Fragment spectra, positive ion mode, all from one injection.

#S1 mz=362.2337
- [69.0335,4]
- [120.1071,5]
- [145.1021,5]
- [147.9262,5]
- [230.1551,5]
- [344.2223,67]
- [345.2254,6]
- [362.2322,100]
Ion formula C21H32NO4+; adduct and structure open. A better scan would help confirm this. Observed at 4.1 min.
Peaks: 69.0335 = C4H5O+; 344.2223 = C21H30NO3+ (loss of H2O); 362.2322 = C21H32NO4+ (precursor)

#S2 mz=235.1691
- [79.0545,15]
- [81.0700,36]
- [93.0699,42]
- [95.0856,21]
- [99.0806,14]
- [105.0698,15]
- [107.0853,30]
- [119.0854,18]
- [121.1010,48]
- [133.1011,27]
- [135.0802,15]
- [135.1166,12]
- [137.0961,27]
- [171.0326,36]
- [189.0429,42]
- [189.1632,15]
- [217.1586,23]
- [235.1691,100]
Ion formula C15H23O2+; adduct and structure open. A better scan would help confirm this. Observed at 4.1 min.
Peaks: 79.0545 = C6H7+; 81.0700 = C6H9+; 93.0699 = C7H9+; 95.0856 = C7H11+; 99.0806 = C6H11O+; 105.0698 = C8H9+; 107.0853 = C8H11+; 119.0854 = C9H11+; 121.1010 = C9H13+; 133.1011 = C10H13+; 135.0802 = C9H11O+; 135.1166 = C10H15+; 137.0961 = C9H13O+ (loss of C6H10O); 189.1632 = C14H21+ (loss of CH2O2); 217.1586 = C15H21O+ (loss of H2O); 235.1691 = C15H23O2+ (precursor)

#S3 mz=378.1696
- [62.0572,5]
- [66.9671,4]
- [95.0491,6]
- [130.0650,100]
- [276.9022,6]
Ion formula probably C23H24NO4+. Observed at 4.7 min.
Ranked candidates for C23H23NO4 [M+H]+: CC(=O)N1C=Cc2ccccc2C1CC(=O)OCC(=O)c1ccc(C)c(C)c1 (0.14); CC(=O)N1C=Cc2ccccc2C1CC(=O)OCC(=O)c1ccc(C)cc1C (0.05); CCc1ccc(C(=O)COC(=O)CC2c3ccccc3C=CN2C(C)=O)cc1 (0.05); something else (0.76)
Peaks: 95.0491 = C6H7O+; 130.0650 = C9H8N+

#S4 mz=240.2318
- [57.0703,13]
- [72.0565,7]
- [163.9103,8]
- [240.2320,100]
Ion formula probably C15H30NO+. Observed at 4.9 min.
Peaks: 57.0703 = C4H9+; 240.2320 = C15H30NO+ (precursor)

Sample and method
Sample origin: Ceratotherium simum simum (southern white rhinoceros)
MS platform: Q Exactive
Extract: methanol-water (1:1)
Setting: zoo
Sex: female
Health: healthy
Material: feces
Method: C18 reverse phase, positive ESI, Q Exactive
Latitude and longitude as deposited: 32.88 N, 117.23 W
Title: SD Zoo - Rhino fecal samples 2019
Tags: Rhino, fecal
Accession: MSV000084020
